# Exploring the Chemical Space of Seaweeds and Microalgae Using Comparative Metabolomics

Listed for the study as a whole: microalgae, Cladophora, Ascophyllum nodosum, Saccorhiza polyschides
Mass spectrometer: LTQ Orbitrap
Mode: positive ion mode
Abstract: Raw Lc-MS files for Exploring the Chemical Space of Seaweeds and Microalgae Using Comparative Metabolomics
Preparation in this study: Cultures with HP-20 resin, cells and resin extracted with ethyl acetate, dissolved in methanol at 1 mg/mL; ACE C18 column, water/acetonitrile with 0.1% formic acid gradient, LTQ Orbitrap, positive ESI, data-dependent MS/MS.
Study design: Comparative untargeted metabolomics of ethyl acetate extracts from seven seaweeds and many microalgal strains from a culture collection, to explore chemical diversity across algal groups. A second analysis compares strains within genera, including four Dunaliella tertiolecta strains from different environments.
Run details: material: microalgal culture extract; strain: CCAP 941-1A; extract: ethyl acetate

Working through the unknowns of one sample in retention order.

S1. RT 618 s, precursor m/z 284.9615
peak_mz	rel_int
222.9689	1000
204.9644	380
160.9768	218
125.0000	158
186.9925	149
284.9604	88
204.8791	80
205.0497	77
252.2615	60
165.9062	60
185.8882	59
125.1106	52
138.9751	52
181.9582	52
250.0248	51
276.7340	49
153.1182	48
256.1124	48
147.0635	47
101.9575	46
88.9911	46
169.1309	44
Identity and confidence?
The ion is C6H13Cl3O4P+. A better scan would help confirm this.

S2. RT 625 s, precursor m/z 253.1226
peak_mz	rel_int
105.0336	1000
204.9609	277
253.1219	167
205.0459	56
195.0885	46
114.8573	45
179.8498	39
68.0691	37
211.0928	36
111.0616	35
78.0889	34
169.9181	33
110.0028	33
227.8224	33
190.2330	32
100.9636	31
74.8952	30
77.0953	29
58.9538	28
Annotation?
Best ion formula, uncertain: C17H17O2+. A better scan would help confirm this. (p = 0.81).
Peaks:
m/z 105.0336 C7H5O+ loss of C10H12O
m/z 253.1219 precursor

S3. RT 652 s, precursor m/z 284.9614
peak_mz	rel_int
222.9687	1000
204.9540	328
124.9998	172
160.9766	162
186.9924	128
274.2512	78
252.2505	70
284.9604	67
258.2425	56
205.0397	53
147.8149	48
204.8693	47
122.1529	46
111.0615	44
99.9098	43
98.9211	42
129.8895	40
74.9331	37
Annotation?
[M+H]+ of C6H12Cl3O4P, probably Tris(2-chloroethyl) phosphate, O=P(OCCCl)(OCCCl)OCCCl. A better scan would help confirm this. (p = 0.85).
Ranked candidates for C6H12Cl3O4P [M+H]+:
0.85 Tris(2-chloroethyl) phosphate, O=P(OCCCl)(OCCCl)OCCCl
0.15 something else

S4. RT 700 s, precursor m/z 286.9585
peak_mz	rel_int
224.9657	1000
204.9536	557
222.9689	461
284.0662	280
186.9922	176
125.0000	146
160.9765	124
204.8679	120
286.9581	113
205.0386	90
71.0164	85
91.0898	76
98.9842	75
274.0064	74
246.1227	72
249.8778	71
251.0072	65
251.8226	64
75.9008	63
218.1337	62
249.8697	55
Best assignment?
Reads as inorganic or metal-containing ion. (p = 0.80)

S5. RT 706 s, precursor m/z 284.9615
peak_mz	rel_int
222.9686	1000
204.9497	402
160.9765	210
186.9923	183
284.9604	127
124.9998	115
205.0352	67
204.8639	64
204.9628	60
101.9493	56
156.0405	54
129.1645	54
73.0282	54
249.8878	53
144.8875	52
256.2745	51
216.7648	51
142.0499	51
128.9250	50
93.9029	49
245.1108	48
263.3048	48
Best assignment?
[M+H]+ of C6H12Cl3O4P; best candidate, uncertain: Tris(2-chloroethyl) phosphate, O=P(OCCCl)(OCCCl)OCCCl. Likely class: Organic phosphoric acids and derivatives. (p = 0.61).
Ranked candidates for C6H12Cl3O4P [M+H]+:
0.61 Tris(2-chloroethyl) phosphate, O=P(OCCCl)(OCCCl)OCCCl
0.39 something else

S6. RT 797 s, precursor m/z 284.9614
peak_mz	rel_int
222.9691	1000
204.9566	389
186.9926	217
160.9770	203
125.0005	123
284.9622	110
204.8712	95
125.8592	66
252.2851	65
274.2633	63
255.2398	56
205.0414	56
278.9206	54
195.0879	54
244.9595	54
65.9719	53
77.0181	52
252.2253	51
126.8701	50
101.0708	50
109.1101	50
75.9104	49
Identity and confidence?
The ion is C6H13Cl3O4P+. A better scan would help confirm this.

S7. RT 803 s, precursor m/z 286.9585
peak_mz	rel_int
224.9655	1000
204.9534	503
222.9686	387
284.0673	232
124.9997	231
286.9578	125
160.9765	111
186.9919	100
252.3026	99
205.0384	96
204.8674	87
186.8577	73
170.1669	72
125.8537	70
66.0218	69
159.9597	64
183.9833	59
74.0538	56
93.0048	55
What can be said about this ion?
Reads as inorganic or metal-containing ion. (p = 0.80)

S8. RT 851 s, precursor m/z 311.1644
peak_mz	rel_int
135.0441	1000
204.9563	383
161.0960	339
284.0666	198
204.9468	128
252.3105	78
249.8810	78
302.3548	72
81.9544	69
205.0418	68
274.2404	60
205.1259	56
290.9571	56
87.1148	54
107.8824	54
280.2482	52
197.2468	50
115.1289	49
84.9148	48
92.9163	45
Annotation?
Tentatively Avobenzone, COc1ccc(C(=O)CC(=O)c2ccc(C(C)(C)C)cc2)cc1 or a related isomer (C20H22O3, [M+H]+). (p = 0.64).
Ranked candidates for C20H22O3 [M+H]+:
0.43 Avobenzone, COc1ccc(C(=O)CC(=O)c2ccc(C(C)(C)C)cc2)cc1
0.57 something else
Peaks:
m/z 135.0441 C8H7O2+ loss of C12H16O
m/z 161.0960 C11H13O+ loss of C9H10O2

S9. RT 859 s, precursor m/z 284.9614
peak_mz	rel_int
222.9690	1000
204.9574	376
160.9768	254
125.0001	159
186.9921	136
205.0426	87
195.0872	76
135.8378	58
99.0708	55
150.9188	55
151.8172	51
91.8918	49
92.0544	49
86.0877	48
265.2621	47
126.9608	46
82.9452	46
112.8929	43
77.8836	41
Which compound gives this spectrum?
[M+H]+ of C6H12Cl3O4P; best candidate, uncertain: Tris(2-chloroethyl) phosphate, O=P(OCCCl)(OCCCl)OCCCl.

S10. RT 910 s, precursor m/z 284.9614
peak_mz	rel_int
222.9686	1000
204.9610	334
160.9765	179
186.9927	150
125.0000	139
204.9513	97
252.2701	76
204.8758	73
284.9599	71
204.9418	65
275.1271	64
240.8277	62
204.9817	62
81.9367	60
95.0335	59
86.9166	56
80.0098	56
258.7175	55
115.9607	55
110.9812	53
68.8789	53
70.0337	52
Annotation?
[M+H]+ of C6H12Cl3O4P; best candidate, uncertain: Tris(2-chloroethyl) phosphate, O=P(OCCCl)(OCCCl)OCCCl. Likely class: Organic phosphoric acids and derivatives. (p = 0.61).
Ranked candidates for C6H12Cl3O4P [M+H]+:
0.61 Tris(2-chloroethyl) phosphate, O=P(OCCCl)(OCCCl)OCCCl
0.39 something else

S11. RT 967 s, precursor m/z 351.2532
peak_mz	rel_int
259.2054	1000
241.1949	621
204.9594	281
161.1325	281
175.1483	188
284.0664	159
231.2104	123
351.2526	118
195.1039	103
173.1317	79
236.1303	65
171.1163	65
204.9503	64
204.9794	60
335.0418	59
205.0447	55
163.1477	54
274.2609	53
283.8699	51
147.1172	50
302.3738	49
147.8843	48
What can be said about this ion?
The ion is C21H35O4+. (p = 1.00).
Peaks:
m/z 147.1172 C11H15+
m/z 161.1325 C12H17+ loss of C9H18O4
m/z 163.1477 C12H19+ loss of C9H16O4
m/z 171.1163 C13H15+ loss of C8H20O4
m/z 173.1317 C13H17+ loss of C8H18O4
m/z 175.1483 C13H19+ loss of C8H16O4
m/z 231.2104 C17H27+ loss of C4H8O4
m/z 241.1949 C18H25+ loss of C3H10O4
m/z 259.2054 C18H27O+ loss of C3H8O3
m/z 351.2526 precursor

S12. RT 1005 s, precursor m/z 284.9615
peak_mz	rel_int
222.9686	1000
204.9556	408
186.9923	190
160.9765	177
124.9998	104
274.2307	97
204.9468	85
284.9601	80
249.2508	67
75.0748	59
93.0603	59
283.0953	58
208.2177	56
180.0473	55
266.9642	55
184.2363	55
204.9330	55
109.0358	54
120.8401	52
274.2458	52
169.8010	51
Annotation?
[M+H]+ of C6H12Cl3O4P; best candidate, uncertain: Tris(2-chloroethyl) phosphate, O=P(OCCCl)(OCCCl)OCCCl. A better scan would help confirm this. (p = 0.57).
Ranked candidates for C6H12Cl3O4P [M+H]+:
0.57 Tris(2-chloroethyl) phosphate, O=P(OCCCl)(OCCCl)OCCCl
0.43 something else

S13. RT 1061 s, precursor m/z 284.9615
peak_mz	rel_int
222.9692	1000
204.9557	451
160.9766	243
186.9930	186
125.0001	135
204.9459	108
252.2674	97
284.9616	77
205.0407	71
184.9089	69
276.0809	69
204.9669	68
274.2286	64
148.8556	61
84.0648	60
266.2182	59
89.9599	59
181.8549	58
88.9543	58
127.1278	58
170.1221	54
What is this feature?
The ion is C6H13Cl3O4P+. A better scan would help confirm this.

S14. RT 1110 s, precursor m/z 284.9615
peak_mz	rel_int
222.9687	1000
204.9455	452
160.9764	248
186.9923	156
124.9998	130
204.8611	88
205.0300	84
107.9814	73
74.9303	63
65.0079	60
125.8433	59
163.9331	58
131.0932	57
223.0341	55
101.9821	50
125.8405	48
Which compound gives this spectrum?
[M+H]+ of C6H12Cl3O4P, probably Tris(2-chloroethyl) phosphate, O=P(OCCCl)(OCCCl)OCCCl. Likely class: Organic phosphoric acids and derivatives. A better scan would help confirm this. (p = 0.81).
Ranked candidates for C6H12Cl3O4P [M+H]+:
0.81 Tris(2-chloroethyl) phosphate, O=P(OCCCl)(OCCCl)OCCCl
0.19 something else

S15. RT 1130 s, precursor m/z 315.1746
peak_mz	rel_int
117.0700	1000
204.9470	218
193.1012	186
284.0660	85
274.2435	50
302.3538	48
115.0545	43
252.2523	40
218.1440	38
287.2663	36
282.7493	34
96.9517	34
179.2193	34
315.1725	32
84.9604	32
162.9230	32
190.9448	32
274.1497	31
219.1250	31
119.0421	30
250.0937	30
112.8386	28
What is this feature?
Low-mass fragments fit 117.0700 C9H9+. Formula candidates: C23H23O+ (31% of fragment height).

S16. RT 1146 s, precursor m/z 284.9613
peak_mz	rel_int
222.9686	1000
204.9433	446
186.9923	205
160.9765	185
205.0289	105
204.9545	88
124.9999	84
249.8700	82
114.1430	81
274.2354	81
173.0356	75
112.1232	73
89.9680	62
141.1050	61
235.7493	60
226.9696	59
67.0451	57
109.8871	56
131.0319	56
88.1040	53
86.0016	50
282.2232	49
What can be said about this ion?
[M+H]+ of C6H12Cl3O4P, probably Tris(2-chloroethyl) phosphate, O=P(OCCCl)(OCCCl)OCCCl. Likely class: Organic phosphoric acids and derivatives. (p = 0.84).
Ranked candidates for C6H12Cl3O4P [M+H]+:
0.84 Tris(2-chloroethyl) phosphate, O=P(OCCCl)(OCCCl)OCCCl
0.16 something else

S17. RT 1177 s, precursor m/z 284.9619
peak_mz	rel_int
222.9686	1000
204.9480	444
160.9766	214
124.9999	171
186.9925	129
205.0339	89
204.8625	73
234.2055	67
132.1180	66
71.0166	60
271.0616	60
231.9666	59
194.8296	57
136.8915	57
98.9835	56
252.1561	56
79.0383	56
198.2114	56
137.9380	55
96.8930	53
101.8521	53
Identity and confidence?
[M+H]+ of C6H12Cl3O4P; best candidate, uncertain: Tris(2-chloroethyl) phosphate, O=P(OCCCl)(OCCCl)OCCCl. Likely class: Organic phosphoric acids and derivatives. A better scan would help confirm this. (p = 0.52).
Ranked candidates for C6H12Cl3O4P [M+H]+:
0.52 Tris(2-chloroethyl) phosphate, O=P(OCCCl)(OCCCl)OCCCl
0.48 something else

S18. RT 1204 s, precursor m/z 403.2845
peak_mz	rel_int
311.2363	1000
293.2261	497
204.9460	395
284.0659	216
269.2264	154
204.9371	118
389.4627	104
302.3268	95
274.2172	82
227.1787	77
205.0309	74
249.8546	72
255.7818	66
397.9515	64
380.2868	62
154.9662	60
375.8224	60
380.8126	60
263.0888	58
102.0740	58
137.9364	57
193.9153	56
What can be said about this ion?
Likely formula C25H38O4 ([M+H]+, ion C25H39O4+). (p = 0.79).
Ranked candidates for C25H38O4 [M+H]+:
0.10 CCC(=O)OC1CCC2C3CCC45CC6(O)CC(CC(C6)C4(C)C3CCC12C)O5
0.90 something else
Peaks:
m/z 227.1787 C17H23+ loss of C8H16O4
m/z 269.2264 C20H29+ loss of C5H10O4
m/z 293.2261 C22H29+ loss of C3H10O4
m/z 311.2363 C22H31O+ loss of C3H8O3

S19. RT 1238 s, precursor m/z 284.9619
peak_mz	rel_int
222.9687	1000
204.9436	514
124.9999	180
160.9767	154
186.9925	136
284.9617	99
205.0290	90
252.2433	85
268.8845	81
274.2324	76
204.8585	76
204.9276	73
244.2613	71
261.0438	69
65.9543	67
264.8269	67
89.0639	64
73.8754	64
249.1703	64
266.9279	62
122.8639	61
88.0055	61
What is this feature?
[M+H]+ of C6H12Cl3O4P; best candidate, uncertain: Tris(2-chloroethyl) phosphate, O=P(OCCCl)(OCCCl)OCCCl. (p = 0.56).
Ranked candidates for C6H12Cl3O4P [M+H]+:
0.56 Tris(2-chloroethyl) phosphate, O=P(OCCCl)(OCCCl)OCCCl
0.44 something else

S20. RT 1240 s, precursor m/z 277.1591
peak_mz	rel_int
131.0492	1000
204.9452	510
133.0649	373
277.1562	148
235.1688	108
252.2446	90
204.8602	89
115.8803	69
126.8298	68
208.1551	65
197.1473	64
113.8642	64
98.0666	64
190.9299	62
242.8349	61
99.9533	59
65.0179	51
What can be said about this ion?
Best ion formula, uncertain: C20H21O+. A better scan would help confirm this. (p = 0.68).
Peaks:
m/z 131.0492 C9H7O+ loss of C11H14
m/z 133.0649 C9H9O+ loss of C11H12
m/z 277.1562 precursor

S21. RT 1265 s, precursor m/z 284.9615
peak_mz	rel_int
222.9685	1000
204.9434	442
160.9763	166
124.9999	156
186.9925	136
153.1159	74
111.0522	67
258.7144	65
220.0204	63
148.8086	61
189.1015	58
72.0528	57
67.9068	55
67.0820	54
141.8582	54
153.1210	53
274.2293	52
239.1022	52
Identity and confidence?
[M+H]+ of C6H12Cl3O4P, probably Tris(2-chloroethyl) phosphate, O=P(OCCCl)(OCCCl)OCCCl. Likely class: Organic phosphoric acids and derivatives. (p = 0.84).
Ranked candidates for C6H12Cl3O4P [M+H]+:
0.84 Tris(2-chloroethyl) phosphate, O=P(OCCCl)(OCCCl)OCCCl
0.16 something else

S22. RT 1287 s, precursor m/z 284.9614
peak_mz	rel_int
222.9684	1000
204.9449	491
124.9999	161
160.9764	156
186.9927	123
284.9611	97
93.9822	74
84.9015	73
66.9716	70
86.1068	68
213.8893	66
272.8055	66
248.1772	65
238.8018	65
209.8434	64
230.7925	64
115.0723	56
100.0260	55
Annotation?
Tentatively Tris(2-chloroethyl) phosphate, O=P(OCCCl)(OCCCl)OCCCl or a related isomer (C6H12Cl3O4P, [M+H]+). Likely class: Organic phosphoric acids and derivatives. (p = 0.68).
Ranked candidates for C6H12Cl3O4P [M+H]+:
0.37 Tris(2-chloroethyl) phosphate, O=P(OCCCl)(OCCCl)OCCCl
0.03 2-[bis(2-chloroethoxy)phosphoryl]ethyl hypochlorite, O=P(CCOCl)(OCCCl)OCCCl
0.60 something else
